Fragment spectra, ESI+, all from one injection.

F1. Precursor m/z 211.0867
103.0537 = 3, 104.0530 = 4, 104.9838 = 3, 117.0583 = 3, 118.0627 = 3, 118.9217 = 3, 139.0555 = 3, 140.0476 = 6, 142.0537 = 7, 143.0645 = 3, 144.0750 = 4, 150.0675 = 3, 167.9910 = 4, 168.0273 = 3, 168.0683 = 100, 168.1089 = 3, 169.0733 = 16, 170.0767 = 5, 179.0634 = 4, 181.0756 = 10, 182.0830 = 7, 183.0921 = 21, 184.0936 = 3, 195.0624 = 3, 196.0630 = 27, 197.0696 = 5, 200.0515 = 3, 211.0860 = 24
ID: [M+H]+ of C13H10N2O, probably Pyocyanin, C[n+]1c2ccccc2nc2c([O-])cccc21. Class: Diazanaphthalenes. Confidence 0.86. Elutes at 0.9 min.
Peaks:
  181.0756: C12H9N2+ (loss of CH2O)
  183.0921: C12H11N2+ (loss of CO)
  197.0696: C12H9N2O+ (loss of CH2)
  211.0860: C13H11N2O+ precursor
Possible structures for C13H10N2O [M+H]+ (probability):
  Pyocyanin, C[n+]1c2ccccc2nc2c([O-])cccc21, p=86%
  other, p=14%

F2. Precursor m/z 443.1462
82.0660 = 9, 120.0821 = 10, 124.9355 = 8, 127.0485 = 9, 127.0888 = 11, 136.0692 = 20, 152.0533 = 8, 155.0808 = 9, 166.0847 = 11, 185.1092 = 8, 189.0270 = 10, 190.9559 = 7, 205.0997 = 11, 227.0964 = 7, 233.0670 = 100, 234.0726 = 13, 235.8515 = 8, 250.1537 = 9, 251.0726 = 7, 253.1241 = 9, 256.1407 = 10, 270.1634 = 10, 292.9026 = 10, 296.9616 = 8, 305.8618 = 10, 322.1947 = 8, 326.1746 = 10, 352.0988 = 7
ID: [2M+Na]+ of C13H10N2O; best candidate, uncertain: Pyocyanin, C[n+]1c2ccccc2nc2c([O-])cccc21. Another ion of the same compound would help confirm this. Confidence 0.68. Elutes at 2.6 min.
Peaks:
  82.0660: C5H8N+
  120.0821: C8H10N+
  127.0485: C3H8N2NaO2+
  155.0808: C7H11N2O2+
  233.0670: C13H10N2NaO+

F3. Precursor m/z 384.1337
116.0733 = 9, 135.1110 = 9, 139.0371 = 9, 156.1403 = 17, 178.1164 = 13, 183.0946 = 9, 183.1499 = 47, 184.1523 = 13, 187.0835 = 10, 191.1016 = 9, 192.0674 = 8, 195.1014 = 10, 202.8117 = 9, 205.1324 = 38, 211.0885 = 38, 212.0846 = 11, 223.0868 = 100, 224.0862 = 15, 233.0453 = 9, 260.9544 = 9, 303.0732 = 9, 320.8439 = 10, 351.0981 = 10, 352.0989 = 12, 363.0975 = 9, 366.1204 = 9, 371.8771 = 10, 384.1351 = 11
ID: Unknown. Elutes at 4.0 min.

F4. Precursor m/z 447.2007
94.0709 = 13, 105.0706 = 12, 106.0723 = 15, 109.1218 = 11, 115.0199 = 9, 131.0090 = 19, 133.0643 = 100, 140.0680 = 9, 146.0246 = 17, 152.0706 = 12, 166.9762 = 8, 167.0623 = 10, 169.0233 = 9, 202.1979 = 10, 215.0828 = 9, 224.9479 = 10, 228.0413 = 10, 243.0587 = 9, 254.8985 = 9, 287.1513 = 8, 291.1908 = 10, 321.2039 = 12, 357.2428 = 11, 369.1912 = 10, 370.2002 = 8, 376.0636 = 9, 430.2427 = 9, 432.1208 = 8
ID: [M+Na]+ of C22H32O8; best candidate, uncertain: Didrovaltrate, CC(=O)OC1CC2C(COC(=O)CC(C)C)=COC(OC(=O)CC(C)C)C2C12CO2. This scan alone may not settle the call. Confidence 0.52. Elutes at 5.4 min.
Peaks:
  105.0706: C8H9+
  131.0090: C6H4NaO2+
  133.0643: C9H9O+
  287.1513: C14H23O6+
  291.1908: C16H28NaO3+
Possible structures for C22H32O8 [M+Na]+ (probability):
  Didrovaltrate, CC(=O)OC1CC2C(COC(=O)CC(C)C)=COC(OC(=O)CC(C)C)C2C12CO2, p=52%
  5,6-dihydrovaltrate, CC(=O)OCC1=COC(OC(=O)CC(C)C)C2C1CC(OC(=O)CC(C)C)C21CO1, p=15%
  other, p=33%

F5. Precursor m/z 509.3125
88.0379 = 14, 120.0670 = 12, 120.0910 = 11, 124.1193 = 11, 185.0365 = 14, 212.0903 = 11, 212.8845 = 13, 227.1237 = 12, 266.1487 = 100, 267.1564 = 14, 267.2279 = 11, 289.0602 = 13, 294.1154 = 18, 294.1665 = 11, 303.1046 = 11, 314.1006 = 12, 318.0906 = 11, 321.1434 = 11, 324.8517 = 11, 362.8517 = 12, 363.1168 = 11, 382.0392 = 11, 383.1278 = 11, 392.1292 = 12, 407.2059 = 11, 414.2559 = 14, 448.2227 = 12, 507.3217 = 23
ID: Tentative composition C32H42N2NaO2+. Another ion of the same compound would help confirm this. Some main peaks are unassigned, so the spectrum may be mixed. Elutes at 5.4 min.

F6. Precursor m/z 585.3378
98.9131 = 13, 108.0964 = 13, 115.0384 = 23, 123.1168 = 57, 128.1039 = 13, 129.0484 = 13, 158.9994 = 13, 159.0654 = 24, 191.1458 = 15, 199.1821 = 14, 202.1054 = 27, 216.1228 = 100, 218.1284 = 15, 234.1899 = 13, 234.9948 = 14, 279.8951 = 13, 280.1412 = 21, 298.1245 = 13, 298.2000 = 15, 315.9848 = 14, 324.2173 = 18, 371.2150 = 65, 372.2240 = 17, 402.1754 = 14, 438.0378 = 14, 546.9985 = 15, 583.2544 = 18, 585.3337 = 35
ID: By mass alone: 123.1168 C9H15+. Elutes at 5.6 min.

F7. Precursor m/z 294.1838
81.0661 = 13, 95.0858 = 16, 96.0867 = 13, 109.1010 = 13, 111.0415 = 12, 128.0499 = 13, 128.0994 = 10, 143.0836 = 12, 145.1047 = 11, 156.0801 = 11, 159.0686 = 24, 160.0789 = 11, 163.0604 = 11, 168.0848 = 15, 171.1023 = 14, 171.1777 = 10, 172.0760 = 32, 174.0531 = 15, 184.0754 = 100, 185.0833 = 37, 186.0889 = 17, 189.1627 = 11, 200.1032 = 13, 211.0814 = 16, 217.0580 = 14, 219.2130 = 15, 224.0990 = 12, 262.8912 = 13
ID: By mass alone: 128.0499 C9H6N+, 109.1010 C8H13+, 95.0858 C7H11+. Ranked ion formulas (unconfirmed): C20H24NO+, score 0.31. Elutes at 6.1 min.

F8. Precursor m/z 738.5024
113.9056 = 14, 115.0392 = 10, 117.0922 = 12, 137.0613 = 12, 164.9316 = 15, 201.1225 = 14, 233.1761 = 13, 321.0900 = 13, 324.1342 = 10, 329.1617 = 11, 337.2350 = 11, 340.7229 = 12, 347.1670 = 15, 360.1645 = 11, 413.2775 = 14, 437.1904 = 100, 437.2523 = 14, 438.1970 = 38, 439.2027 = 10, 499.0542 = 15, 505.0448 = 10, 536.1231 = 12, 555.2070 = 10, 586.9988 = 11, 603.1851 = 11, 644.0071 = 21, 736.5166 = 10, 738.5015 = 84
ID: Tentative composition C41H73NO8P+. This scan alone may not settle the call. Elutes at 6.2 min.

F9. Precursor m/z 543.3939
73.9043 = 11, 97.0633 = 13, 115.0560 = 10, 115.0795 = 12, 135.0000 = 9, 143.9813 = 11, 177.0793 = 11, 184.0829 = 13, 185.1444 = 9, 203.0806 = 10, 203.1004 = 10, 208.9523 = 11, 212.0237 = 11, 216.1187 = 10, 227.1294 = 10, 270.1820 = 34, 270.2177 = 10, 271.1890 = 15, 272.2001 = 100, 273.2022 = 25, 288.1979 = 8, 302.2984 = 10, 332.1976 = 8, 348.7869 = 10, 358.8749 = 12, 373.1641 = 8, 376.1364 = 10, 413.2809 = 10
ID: Tentative composition C36H51N2O2+. This scan alone may not settle the call. Some main peaks are unassigned, so the spectrum may be mixed. Elutes at 6.3 min.

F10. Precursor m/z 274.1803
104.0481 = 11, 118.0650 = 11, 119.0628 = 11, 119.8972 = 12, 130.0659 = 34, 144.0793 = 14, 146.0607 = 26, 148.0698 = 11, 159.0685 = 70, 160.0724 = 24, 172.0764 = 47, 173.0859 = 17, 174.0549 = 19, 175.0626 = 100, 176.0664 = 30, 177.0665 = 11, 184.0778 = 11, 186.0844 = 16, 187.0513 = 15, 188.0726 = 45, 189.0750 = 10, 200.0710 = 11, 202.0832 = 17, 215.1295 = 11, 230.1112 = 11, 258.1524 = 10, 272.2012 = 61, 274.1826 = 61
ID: Ion C17H24NO2+, likely [M+H]+ of C17H23NO2; structure open. Elutes at 6.5 min.

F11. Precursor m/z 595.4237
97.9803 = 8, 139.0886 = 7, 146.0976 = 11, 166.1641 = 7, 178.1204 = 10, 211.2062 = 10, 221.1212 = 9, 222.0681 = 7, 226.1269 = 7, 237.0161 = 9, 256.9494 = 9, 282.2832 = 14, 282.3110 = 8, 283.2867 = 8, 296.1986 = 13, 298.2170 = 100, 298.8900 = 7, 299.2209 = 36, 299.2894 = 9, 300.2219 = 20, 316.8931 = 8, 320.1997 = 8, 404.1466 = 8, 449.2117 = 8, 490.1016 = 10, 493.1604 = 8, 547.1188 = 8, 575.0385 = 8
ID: Tentative composition C40H55N2O2+. This scan alone may not settle the call. Confidence 0.79. Elutes at 6.6 min.
Peaks:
  146.0976: C10H12N+
  211.2062: C14H27O+
  296.1986: C20H26NO+
  298.2170: C20H28NO+
  320.1997: C22H26NO+

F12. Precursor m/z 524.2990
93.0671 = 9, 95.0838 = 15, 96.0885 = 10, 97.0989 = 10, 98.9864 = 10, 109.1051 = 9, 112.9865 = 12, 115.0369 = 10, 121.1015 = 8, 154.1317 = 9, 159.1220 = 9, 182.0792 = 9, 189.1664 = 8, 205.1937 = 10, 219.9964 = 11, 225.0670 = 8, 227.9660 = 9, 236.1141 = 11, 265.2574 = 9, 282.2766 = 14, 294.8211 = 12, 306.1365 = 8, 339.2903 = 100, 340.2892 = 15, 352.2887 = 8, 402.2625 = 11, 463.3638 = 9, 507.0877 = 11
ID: A weak lead: LPS 18:1, C24H46NO9P, [M+H]+. Confidence 0.58. Elutes at 6.6 min.
Peaks:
  112.9865: C4HO4+
  121.1015: C9H13+
  205.1937: C15H25+
  225.0670: C11H14O3P+
  236.1141: C9H18NO6+
  339.2903: C21H39O3+
  402.2625: C17H41NO7P+

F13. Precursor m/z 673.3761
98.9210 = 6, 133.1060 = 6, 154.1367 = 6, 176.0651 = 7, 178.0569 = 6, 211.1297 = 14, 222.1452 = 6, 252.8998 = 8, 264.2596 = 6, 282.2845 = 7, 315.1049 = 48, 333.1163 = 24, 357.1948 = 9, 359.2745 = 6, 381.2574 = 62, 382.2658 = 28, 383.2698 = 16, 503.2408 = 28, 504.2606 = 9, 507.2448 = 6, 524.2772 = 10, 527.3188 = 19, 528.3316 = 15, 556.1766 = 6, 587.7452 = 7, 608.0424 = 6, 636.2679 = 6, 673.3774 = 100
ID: Tentative composition C32H58NaO13+. Confidence 0.58. Elutes at 6.9 min.
Peaks:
  211.1297: C10H20NaO3+
  359.2745: C27H35+
  527.3188: C26H48NaO9+
  673.3774: C32H58NaO13+ precursor
Possible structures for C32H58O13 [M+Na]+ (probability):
  Rha-Rha-C10-C10, CCCCCCCC(CC(=O)O)OC(=O)CC(CCCCCCC)OC1OC(C)C(O)C(O)C1OC1OC(C)C(O)C(O)C1O, p=38%
  CCCCCC(C)C(CC(=O)O)OC(=O)CC(OC1OC(C)C(O)C(O)C1OC1OC(C)C(O)C(O)C1O)C(C)CCCCC, p=5%
  CCCCCCCC(CC(=O)O)OC(=O)CC(CCCCCCC)OC1OC(C)C(O)C(OC2OC(C)C(O)C(O)C2O)C1O, p=5%
  other, p=52%

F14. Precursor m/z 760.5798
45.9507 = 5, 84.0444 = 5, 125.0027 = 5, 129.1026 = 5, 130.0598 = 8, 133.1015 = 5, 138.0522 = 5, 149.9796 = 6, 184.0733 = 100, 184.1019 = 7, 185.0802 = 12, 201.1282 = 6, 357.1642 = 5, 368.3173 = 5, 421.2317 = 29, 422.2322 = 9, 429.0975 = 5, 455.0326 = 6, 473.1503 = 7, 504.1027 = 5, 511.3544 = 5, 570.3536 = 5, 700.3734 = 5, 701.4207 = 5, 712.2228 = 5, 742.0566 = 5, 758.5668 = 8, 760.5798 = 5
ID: Likely the lipid PC 34:1 (C42H82NO8P, [M+H]+). Confidence 0.75. Elutes at 7.1 min.
Peaks:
  84.0444: C4H6NO+
  133.1015: C10H13+
  184.0733: C5H15NO4P+
  185.0802: C9H13O4+
  201.1282: C14H17O+
  368.3173: C22H42NO3+
  421.2317: C20H38O7P+
  760.5798: C42H83NO8P+ precursor

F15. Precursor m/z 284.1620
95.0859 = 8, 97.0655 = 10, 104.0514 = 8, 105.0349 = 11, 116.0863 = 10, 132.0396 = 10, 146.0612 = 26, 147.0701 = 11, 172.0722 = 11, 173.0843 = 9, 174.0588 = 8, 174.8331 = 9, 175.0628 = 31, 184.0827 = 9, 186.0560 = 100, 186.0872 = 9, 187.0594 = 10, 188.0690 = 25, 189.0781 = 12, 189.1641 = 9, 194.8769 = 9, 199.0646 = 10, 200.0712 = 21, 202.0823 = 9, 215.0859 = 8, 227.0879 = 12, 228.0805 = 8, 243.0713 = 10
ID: By mass alone: 95.0859 C7H11+. Elutes at 7.1 min.

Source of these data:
Study organism: Homo sapiens
Mass spectrometer: maXis
Preparation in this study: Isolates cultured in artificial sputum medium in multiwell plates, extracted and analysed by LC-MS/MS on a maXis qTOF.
Material: culture
Medium: artificial sputum medium
Title: CF Strains ASM Media
Tags: Cystic Fibrosis, isolates, pathogen
Repository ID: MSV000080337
